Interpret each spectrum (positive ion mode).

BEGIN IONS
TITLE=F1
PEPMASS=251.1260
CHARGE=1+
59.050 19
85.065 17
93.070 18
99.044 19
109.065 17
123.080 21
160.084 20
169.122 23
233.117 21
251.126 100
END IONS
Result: Tentative composition C12H20NaO4+. This scan alone may not settle the call. Estimated probability 0.84. Eluted at 1.8 min.
Peaks: 59.050 C3H7O+ loss of C9H13NaO3; 85.065 C5H9O+ loss of C7H11NaO3; 93.070 C7H9+ loss of C5H11NaO4; 99.044 C5H7O2+ loss of C7H13NaO2; 109.065 C7H9O+ loss of C5H11NaO3; 169.122 C10H17O2+ loss of C2H3NaO2; 251.126 precursor

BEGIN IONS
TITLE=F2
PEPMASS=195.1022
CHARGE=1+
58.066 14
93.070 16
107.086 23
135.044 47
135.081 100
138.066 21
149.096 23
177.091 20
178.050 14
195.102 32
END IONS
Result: Ion C11H15O3+, likely [M+H]+ of C11H14O3; structure open. Estimated probability 0.75. Eluted at 1.6 min.
Peaks: 93.070 C7H9+ loss of C4H6O3; 107.086 C8H11+ loss of C3H4O3; 135.044 C8H7O2+ loss of C3H8O; 135.081 C9H11O+ loss of C2H4O2; 149.096 C10H13O+ loss of CH2O2; 177.091 C11H13O2+ loss of H2O; 195.102 precursor

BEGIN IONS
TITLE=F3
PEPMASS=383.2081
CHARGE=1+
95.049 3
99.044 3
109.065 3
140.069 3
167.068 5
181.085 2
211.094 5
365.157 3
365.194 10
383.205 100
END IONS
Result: Unassigned. Eluted at 1.9 min.

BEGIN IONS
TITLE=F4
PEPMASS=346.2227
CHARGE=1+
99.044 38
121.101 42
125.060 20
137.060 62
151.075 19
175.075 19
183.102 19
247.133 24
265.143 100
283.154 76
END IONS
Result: Tentative composition C17H32NO6+. Estimated probability 0.59. Eluted at 1.8 min.
Peaks: 99.044 C5H7O2+; 121.101 C9H13+; 125.060 C7H9O2+; 137.060 C8H9O2+; 151.075 C9H11O2+ loss of C8H21NO4; 175.075 C11H11O2+ loss of C6H21NO4; 183.102 C10H15O3+ loss of C7H17NO3; 247.133 C15H19O3+ loss of C2H13NO3; 265.143 C15H21O4+ loss of C2H11NO2; 283.154 C15H23O5+ loss of C2H9NO

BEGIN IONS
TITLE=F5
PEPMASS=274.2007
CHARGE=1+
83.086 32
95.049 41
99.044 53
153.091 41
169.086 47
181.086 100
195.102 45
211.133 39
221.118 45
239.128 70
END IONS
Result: Tentative composition C14H28NO4+. Estimated probability 0.81. Eluted at 1.9 min.
Peaks: 83.086 C6H11+ loss of C8H17NO4; 95.049 C6H7O+ loss of C8H21NO3; 99.044 C5H7O2+ loss of C9H21NO2; 211.133 C12H19O3+ loss of C2H9NO

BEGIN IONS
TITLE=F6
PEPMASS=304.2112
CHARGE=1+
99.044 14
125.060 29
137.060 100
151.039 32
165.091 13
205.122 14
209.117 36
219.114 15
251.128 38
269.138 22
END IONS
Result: Tentative composition C15H30NO5+. Another ion of the same compound would help confirm this. Estimated probability 0.76. Eluted at 1.6 min.
Peaks: 99.044 C5H7O2+; 125.060 C7H9O2+ loss of C8H21NO3; 137.060 C8H9O2+ loss of C7H21NO3; 151.039 C8H7O3+ loss of C7H23NO2; 165.091 C10H13O2+ loss of C5H17NO3; 205.122 C13H17O2+ loss of C2H13NO3; 209.117 C12H17O3+ loss of C3H13NO2

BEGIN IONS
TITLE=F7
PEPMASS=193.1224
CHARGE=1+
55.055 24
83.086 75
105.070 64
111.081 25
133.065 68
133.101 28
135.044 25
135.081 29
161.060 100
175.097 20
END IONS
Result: Composition C12H17O2+; not identified further. Estimated probability 0.99. Eluted at 1.9 min.
Peaks: 55.055 C4H7+ loss of C8H10O2; 83.086 C6H11+ loss of C6H6O2; 105.070 C8H9+ loss of C4H8O2; 111.081 C7H11O+ loss of C5H6O; 133.065 C9H9O+ loss of C3H8O; 133.101 C10H13+ loss of C2H4O2; 135.044 C8H7O2+ loss of C4H10; 135.081 C9H11O+ loss of C3H6O

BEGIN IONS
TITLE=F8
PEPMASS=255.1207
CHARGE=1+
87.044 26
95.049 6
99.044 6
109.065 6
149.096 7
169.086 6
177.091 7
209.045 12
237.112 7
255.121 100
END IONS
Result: Low-mass fragments fit 87.044 C4H7O2+. Eluted at 1.6 min.

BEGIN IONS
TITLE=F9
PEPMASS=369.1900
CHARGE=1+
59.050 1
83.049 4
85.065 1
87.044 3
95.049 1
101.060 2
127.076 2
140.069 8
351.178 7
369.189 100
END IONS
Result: Composition C19H29O7+; not identified further. This scan alone may not settle the call. Estimated probability 0.95. Eluted at 1.7 min.
Peaks: 59.050 C3H7O+; 83.049 C5H7O+; 85.065 C5H9O+; 87.044 C4H7O2+; 95.049 C6H7O+; 101.060 C5H9O2+; 127.076 C7H11O2+; 369.189 precursor

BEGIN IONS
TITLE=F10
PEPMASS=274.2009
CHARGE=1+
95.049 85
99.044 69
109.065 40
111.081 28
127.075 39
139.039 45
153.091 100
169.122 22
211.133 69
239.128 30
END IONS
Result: Tentative composition C14H28NO4+. This scan alone may not settle the call. Estimated probability 0.75. Eluted at 1.6 min.
Peaks: 95.049 C6H7O+ loss of C8H21NO3; 99.044 C5H7O2+ loss of C9H21NO2; 109.065 C7H9O+ loss of C7H19NO3; 111.081 C7H11O+ loss of C7H17NO3; 127.075 C7H11O2+ loss of C7H17NO2; 139.039 C7H7O3+ loss of C7H21NO; 169.122 C10H17O2+ loss of C4H11NO2; 211.133 C12H19O3+ loss of C2H9NO

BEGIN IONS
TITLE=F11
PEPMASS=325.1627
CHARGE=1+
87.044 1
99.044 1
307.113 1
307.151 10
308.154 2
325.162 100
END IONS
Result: Ion C15H26NaO6+, likely [M+Na]+ of C15H26O6; structure open. Estimated probability 0.86. Eluted at 1.5 min.
Peaks: 87.044 C4H7O2+; 99.044 C5H7O2+; 307.151 C15H24NaO5+ loss of H2O; 325.162 precursor

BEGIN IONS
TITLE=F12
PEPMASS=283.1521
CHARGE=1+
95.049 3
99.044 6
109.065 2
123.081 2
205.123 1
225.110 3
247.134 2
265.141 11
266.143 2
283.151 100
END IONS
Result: Tentative formulas, best first: C13H24NaO5+ (86% of fragment height). Losses from the precursor: H2O to 265.141. Eluted at 1.7 min.

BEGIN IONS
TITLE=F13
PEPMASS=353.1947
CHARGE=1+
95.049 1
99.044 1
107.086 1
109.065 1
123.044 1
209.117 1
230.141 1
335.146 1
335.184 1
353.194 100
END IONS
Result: Tentative composition C17H30NaO6+. This scan alone may not settle the call. Estimated probability 0.76. Eluted at 1.9 min.
Peaks: 95.049 C6H7O+; 99.044 C5H7O2+; 107.086 C8H11+; 109.065 C7H9O+; 123.044 C7H7O2+; 209.117 C12H17O3+ loss of C5H13NaO3; 335.184 C17H28NaO5+ loss of H2O; 353.194 precursor

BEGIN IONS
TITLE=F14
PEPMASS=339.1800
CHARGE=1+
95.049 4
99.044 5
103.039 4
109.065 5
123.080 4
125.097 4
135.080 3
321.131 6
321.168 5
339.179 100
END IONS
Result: Tentative composition C18H27O6+. This scan alone may not settle the call. Estimated probability 0.79. Eluted at 1.9 min.
Peaks: 95.049 C6H7O+; 99.044 C5H7O2+; 103.039 C4H7O3+; 109.065 C7H9O+; 135.080 C9H11O+; 321.168 C18H25O5+ loss of H2O; 339.179 precursor

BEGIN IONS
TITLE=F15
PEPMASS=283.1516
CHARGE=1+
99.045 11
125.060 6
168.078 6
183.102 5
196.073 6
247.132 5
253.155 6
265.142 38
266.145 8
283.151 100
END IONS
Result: Ion C13H24NaO5+, likely [M+Na]+ of C13H24O5; structure open. Estimated probability 0.82. Eluted at 1.8 min.
Peaks: 125.060 C7H9O2+ loss of C6H15NaO3; 183.102 C10H15O3+ loss of C3H9NaO2; 265.142 C13H22NaO4+ loss of H2O; 283.151 precursor

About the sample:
Sample origin: Homo sapiens
Mass spectrometer: Q Exactive
Method: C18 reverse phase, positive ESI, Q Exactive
Extract: ethanol-water (9:1)
Time: day 4
Material: arm skin swab
Accession: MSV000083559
